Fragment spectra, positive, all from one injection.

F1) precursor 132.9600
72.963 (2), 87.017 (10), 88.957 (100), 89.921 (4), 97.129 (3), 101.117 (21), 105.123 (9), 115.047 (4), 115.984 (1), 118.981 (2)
Likely inorganic or metal-containing ion. This scan alone may not settle the call. Retention time: 0.1 min.

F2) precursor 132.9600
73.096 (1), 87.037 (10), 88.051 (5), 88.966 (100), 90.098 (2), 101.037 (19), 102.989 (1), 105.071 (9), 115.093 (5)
Likely inorganic or metal-containing ion. This scan alone may not settle the call. Retention time: 0.1 min.

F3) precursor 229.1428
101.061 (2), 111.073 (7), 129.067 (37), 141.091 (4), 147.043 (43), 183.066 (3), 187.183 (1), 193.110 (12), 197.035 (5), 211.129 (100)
Best ion formula, uncertain: C12H21O4+. This scan alone may not settle the call. Retention time: 0.1 min.

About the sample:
Organism or sample type: Homo sapiens
Mass spectrometer: LTQ Orbitrap Velos (Thermo Scientific)
Material: maternal plasma
Study: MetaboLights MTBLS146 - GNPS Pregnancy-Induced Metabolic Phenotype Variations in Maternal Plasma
